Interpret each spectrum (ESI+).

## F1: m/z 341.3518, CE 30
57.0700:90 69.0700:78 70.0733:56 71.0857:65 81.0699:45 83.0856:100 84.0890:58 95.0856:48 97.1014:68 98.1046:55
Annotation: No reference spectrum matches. Formula: undetermined. Fragments with one fitting formula: 97.1014 C7H13+, 95.0856 C7H11+, 83.0856 C6H11+, 81.0699 C6H9+, 71.0857 C5H11+, 69.0700 C5H9+, 57.0700 C4H9+. RT = 6.2 min

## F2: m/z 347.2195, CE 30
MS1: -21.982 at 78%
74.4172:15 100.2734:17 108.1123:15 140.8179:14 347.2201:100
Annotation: Ion formula C19H32NaO4+; adduct and structure open. This ion alone may not settle the call. RT = 6.3 min

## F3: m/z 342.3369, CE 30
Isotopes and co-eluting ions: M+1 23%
57.0700:14[C4H9+] 58.0653:4[C3H8N+] 69.0701:5[C5H9+] 71.0857:8[C5H11+] 73.0286:42[C3H5O2+] 85.1013:5[C6H13+] 184.0737:3 296.3319:62[C20H42N+ (CH2O2 lost)] 297.3351:8 342.3372:100[precursor]
Annotation: [M+H]+ of C21H43NO2; a weak lead is 2-(octadecylamino)propanoic acid, CCCCCCCCCCCCCCCCCCNC(C)C(=O)O or something close to it. Likely class: Carboxylic acids and derivatives. (p = 0.64). RT = 6.3 min

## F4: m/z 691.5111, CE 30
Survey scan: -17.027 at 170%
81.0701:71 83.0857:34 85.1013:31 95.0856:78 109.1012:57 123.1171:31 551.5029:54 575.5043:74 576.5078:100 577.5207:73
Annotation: Ion formula C37H73NO8P+; adduct and structure open. Likely class: Glycerophospholipids. The selected precursor is its M+1 isotope peak. (p = 0.93). RT = 6.3 min

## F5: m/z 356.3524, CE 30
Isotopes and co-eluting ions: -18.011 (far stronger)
78.8931:6 100.0758:8[C5H10NO+] 117.9143:6 123.8336:5 184.0735:8 244.1161:6 267.9367:7 338.3419:100[C22H44NO+ (H2O lost)] 339.3458:21 356.3509:38[precursor]
Annotation: Tentative composition C22H46NO2+. (p = 0.86). RT = 6.3 min

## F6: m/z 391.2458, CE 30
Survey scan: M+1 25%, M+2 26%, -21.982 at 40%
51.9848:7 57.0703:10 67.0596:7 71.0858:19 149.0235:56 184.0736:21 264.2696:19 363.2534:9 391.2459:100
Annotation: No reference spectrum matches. Formula: undetermined. Fragments with one fitting formula: 71.0858 C5H11+, 57.0703 C4H9+. RT = 6.3 min

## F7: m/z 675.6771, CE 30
81.0699:90[C6H9+] 83.0855:89[C6H11+] 95.0856:100[C7H11+] 97.1013:98[C7H13+] 109.1014:75[C8H13+] 121.1011:57[C9H13+] 135.1173:57[C10H15+] 303.3058:56[C22H39+] 338.3420:96[C22H44NO+] 577.5171:82
Annotation: Tentative composition C44H87N2O2+. (p = 0.51) The spectrum may be mixed. RT = 6.3 min

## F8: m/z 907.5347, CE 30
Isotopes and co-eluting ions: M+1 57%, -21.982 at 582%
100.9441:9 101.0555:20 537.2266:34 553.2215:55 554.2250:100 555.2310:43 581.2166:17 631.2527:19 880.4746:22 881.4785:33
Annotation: Tentative composition C55H72N4NaO6+. This ion alone may not settle the call. RT = 6.3 min

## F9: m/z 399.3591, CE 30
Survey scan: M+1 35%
57.0700:3 184.0736:16 264.2690:9[C18H34N+ (C5H13NO3 lost)] 265.2728:2 296.2953:100[C19H38NO+ (C4H9NO2 lost)] 297.2987:14
Annotation: Likely pendecamaine, CCCCCCCCCCCCCCCC(=O)NCCC[N+](C)(C)CC(=O)[O-] or a close isomer (C23H46N2O3, [M+H]+). (p = 0.81). RT = 6.4 min.
Possible structures for C23H46N2O3 [M+H]+ (probability): pendecamaine, CCCCCCCCCCCCCCCC(=O)NCCC[N+](C)(C)CC(=O)[O-] 0.81 | not listed 0.19

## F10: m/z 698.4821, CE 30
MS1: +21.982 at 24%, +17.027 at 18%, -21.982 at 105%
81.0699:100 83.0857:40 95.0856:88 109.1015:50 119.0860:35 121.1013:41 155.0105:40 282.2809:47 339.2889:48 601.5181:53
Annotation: Tentatively the lipid PA 36:4 (C39H69O8P, [M+H]+). The selected precursor is its M+1 isotope peak. (p = 0.57). RT = 6.4 min

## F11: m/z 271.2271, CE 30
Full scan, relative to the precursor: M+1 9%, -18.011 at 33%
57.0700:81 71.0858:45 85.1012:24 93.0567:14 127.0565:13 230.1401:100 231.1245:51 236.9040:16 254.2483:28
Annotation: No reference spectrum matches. Formula: undetermined. Fragments with one fitting formula: 85.1012 C6H13+, 71.0858 C5H11+, 57.0700 C4H9+. RT = 6.5 min

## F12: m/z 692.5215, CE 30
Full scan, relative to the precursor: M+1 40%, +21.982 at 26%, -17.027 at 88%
81.0700:46[C6H9+] 83.0856:35[C6H11+] 85.1012:27[C6H13+] 95.0856:57[C7H11+] 109.1013:33[C8H13+] 123.1171:23[C9H15+] 551.5038:61[C35H67O4+ (C2H8NO4P lost)] 576.5081:22 577.5183:100 578.5232:23
Annotation: Ion formula C37H75NO8P+; adduct and structure open. Likely class: Glycerophospholipids. (p = 0.99). RT = 6.5 min

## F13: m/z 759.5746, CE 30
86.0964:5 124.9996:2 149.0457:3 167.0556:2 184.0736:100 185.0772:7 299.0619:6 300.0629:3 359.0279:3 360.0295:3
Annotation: Tentatively the lipid PC 34:2 (C42H80NO8P, [M+H]+). The selected precursor is its M+1 isotope peak. (p = 0.50) The spectrum may be mixed. RT = 6.5 min

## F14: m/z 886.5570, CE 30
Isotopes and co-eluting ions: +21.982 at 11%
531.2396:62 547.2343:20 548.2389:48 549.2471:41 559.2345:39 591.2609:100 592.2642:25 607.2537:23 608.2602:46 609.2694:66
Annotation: Tentative composition C55H73N4O6+. The selected precursor is its M+1 isotope peak. RT = 6.6 min

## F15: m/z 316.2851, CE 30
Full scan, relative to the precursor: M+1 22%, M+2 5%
57.0701:4 70.0652:9[C4H8N+] 71.0857:2 88.0758:64[C4H10NO+] 106.0864:100[C4H12NO2+] 187.1124:2 255.2323:23[C16H31O2+ (C2H7NO lost)] 256.2353:3 298.2743:4 316.2835:4[precursor]
Annotation: Likely N,N-bis(2-hydroxyethyl)tetradecanamide, CCCCCCCCCCCCCC(=O)N(CCO)CCO or a close isomer (C18H37NO3, [M+H]+). Likely class: Fatty Acyls. (p = 0.73). RT = 6.6 min.
Possible structures for C18H37NO3 [M+H]+ (probability): N,N-bis(2-hydroxyethyl)tetradecanamide, CCCCCCCCCCCCCC(=O)N(CCO)CCO 0.73 | not listed 0.27

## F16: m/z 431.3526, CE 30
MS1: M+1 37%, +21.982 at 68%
57.0701:30[C4H9+] 71.0855:21[C5H11+] 81.0701:10[C6H9+] 85.1014:10[C6H13+] 151.0755:28[C9H11O2+] 165.0547:12[C9H9O3+] 165.0915:15[C10H13O2+] 167.0705:100[C9H11O3+] 193.0860:10[C11H13O3+] 207.1031:15
Annotation: C28H47O3+; most likely C28H46O3 as [M+H]+. No structure assigned. (p = 0.75). RT = 6.6 min.
Possible structures for C28H46O3 [M+H]+ (probability): CC(=CCC1=C(O)C(C)=C(C)C(=O)C1=O)CCCC(C)CCCC(C)CCCC(C)C 0.25 | CC1=C(C)C2=C(CCC(C)(CCCC(C)CCCC(C)CCCC(C)C)O2)C(=O)C1=O 0.19 | 2-hexadecyl-2,7,8-trimethyl-3,4-dihydrochromene-5,6-dione, CCCCCCCCCCCCCCCCC1(C)CCC2=C(O1)C(C)=C(C)C(=O)C2=O 0.03 | not listed 0.53

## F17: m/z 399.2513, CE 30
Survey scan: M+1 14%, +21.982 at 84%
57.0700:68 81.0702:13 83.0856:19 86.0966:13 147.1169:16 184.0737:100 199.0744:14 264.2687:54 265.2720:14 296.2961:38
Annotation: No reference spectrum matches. Formula: undetermined. Fragments with one fitting formula: 147.1169 C11H15+, 86.0966 C5H12N+, 83.0856 C6H11+, 81.0702 C6H9+, 57.0700 C4H9+. RT = 6.7 min

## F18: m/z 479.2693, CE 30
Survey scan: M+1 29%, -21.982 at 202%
71.0858:1[C5H11+] 81.0697:1[C6H9+] 95.0854:1[C7H11+] 111.1167:1[C8H15+] 233.2354:1 479.2691:100[precursor]
Annotation: Tentative composition C28H41NaO3P+. This ion alone may not settle the call. (p = 0.69). RT = 6.7 min

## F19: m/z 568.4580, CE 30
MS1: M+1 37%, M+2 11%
81.0700:10[C6H9+] 102.0915:17[C5H12NO+] 123.1170:38[C9H15+] 124.1203:8 311.2950:35[C20H39O2+] 312.2984:18 368.3527:100[C23H46NO2+] 369.3560:78 370.3592:7 394.3691:5[C25H48NO2+ (C8H14O4 lost)]
Annotation: C33H62NO6+; most likely C33H61NO6 as [M+H]+. No structure assigned. (p = 0.84). RT = 6.7 min.
Possible structures for C33H61NO6 [M+H]+ (probability): CCCCCCCCCCCCCCCCCC(=O)OCCN1C(C)(C)CC(OC(=O)CCC(=O)O)CC1(C)C (in silico) 0.21 | not listed 0.79

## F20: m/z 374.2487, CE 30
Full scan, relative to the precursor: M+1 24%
91.0545:12[C7H7+] 177.1277:100[C12H17O+ (C14H15N lost)] 178.1310:5 198.1281:41[C14H16N+ (C12H16O lost)] 199.1319:4 374.2480:2[precursor]
Annotation: Tentative composition C26H32NO+. (p = 0.50). RT = 6.7 min

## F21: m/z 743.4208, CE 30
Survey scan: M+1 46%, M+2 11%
81.0701:3 95.0859:3 184.0736:9 327.1426:6[C14H24NaO7+] 383.2049:100[C18H32NaO7+] 384.2087:11 463.2195:2 603.5378:6
Annotation: [2M+Na]+ of C18H32O7, probably Tributyl citrate, CCCCOC(=O)CC(O)(CC(=O)OCCCC)C(=O)OCCCC. Likely class: Carboxylic acids and derivatives. This ion alone may not settle the call. (p = 0.83). RT = 6.7 min

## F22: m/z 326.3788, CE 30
57.0700:6[C4H9+] 71.0855:1[C5H11+] 85.1013:1[C6H13+] 149.0236:1 193.9931:1 228.7746:1 251.0368:2 274.0526:1 326.3789:100[precursor]
Annotation: Tentative composition C22H48N+. Likely class: Organonitrogen compounds. (p = 0.73) The spectrum may be mixed. RT = 6.8 min

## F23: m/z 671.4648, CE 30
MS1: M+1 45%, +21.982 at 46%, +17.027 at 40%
71.0855:56[C5H11+] 81.0700:62[C6H9+] 85.1015:49[C6H13+] 95.0858:87[C7H11+] 109.1014:69[C8H13+] 120.9664:83 261.2217:54[C18H29O+] 282.2794:67 551.5011:100 573.4857:54
Annotation: Ion formula C37H68O8P+; adduct and structure open. Likely class: Glycerophospholipids. This scan alone may not settle the call. (p = 0.96). RT = 6.8 min

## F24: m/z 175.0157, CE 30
70.0435:3 77.0388:3[C6H5+ phenyl] 95.0491:23[C6H7O+ (*Oc1ccccc1)] 105.0447:12 150.1202:2 151.9389:3 175.0158:100[precursor]
Annotation: [M+H]+ of C6H7O4P, probably Phenylphosphoric acid, O=P(O)(O)Oc1ccccc1. Likely class: Organic phosphoric acids and derivatives. (p = 0.85). RT = 6.9 min.
Possible structures for C6H7O4P [M+H]+ (probability): Phenylphosphoric acid, O=P(O)(O)Oc1ccccc1 0.85 | O=[PH](O)OOc1ccccc1 (in silico) 0.03 | not listed 0.12

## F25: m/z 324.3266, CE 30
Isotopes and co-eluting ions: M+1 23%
57.0701:1[C4H9+] 69.0697:1[C5H9+] 81.0696:1[C6H9+] 86.0963:2[C5H12N+] 95.0859:1[C7H11+] 324.3268:100[precursor]
Annotation: [M+H]+ of C21H41NO; a weak lead is 1-piperidin-1-ylhexadecan-1-one, CCCCCCCCCCCCCCCC(=O)N1CCCCC1 or something close to it. Likely class: Piperidines. (p = 0.63). RT = 6.9 min.
Possible structures for C21H41NO [M+H]+ (probability): 1-piperidin-1-ylhexadecan-1-one, CCCCCCCCCCCCCCCC(=O)N1CCCCC1 0.63 | not listed 0.37

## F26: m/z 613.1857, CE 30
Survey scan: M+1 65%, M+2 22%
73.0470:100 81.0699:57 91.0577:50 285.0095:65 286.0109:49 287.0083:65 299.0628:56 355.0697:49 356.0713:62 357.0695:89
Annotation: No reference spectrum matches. Formula: undetermined. Fragments with one fitting formula: 81.0699 C6H9+. RT = 6.9 min

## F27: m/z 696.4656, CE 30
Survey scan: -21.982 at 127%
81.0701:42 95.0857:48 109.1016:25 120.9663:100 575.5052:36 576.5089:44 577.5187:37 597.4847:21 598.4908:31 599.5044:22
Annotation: Ion formula C37H69NaO8P+; adduct and structure open. Likely class: Glycerophospholipids. The selected precursor is its M+1 isotope peak. (p = 0.95). RT = 6.9 min

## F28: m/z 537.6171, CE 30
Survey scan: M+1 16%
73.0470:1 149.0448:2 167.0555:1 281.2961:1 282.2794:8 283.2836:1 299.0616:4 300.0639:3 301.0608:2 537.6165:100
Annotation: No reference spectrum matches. Formula: undetermined. Fragments with one fitting formula: 149.0448 C5H9O5+. RT = 6.9 min

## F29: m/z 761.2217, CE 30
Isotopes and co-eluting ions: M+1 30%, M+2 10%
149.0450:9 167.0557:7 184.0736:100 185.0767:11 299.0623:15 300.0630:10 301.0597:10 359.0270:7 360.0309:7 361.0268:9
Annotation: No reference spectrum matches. Formula: undetermined. Fragments with one fitting formula: 149.0450 C5H9O5+. RT = 6.9 min

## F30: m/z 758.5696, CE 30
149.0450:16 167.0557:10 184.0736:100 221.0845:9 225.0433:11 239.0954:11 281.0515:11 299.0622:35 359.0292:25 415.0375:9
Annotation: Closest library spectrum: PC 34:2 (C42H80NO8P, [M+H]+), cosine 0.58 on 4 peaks; too weak to name it. Formula: undetermined. Fragments with one fitting formula: 149.0450 C5H9O5+. The spectrum may be mixed. RT = 6.9 min

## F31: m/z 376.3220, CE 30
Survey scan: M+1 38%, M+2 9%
57.0700:2 69.0700:3 71.0858:4 84.0807:2 86.0966:100[C5H12N+] 87.1002:4 252.1961:3 278.2486:16[C18H32NO+ (C6H10O lost)] 291.2320:9[C19H31O2+ (C5H11N lost)] 376.3191:17[precursor]
Annotation: C24H42NO2+; most likely C24H41NO2 as [M+H]+. No structure assigned. (p = 0.85). RT = 6.9 min

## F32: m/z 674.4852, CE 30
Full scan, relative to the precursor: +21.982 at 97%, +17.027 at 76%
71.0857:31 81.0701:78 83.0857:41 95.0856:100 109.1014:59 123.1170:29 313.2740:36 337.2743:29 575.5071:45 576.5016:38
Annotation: Probably PA 34:2, C37H69O8P, as [M+H]+. The selected precursor is its M+1 isotope peak. (p = 0.87). RT = 7.0 min

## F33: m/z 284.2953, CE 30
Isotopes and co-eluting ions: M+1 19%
57.0700:1[C4H9+] 116.1071:1[C6H14NO+ (C12H24 lost)] 284.2952:100[precursor]
Annotation: C18H38NO+; most likely C18H37NO as [M+H]+. No structure assigned. This scan alone may not settle the call. (p = 0.93). RT = 7.0 min

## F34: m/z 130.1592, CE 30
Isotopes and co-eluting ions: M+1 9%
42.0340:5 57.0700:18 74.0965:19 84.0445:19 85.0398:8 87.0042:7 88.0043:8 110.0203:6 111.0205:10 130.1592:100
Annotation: Ion formula C8H20N+; adduct and structure open. RT = 7.0 min

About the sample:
Acquired on: Thermo Orbitrap Exploris 120
Study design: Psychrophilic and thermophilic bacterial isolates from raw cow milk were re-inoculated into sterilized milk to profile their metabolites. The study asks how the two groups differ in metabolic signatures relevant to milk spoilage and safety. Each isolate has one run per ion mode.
Material: sterilized milk culture
Method: positive ion mode
Treatment: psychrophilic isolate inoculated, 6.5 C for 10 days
Strain: isolate B61
Group: psychrophile
Dataset: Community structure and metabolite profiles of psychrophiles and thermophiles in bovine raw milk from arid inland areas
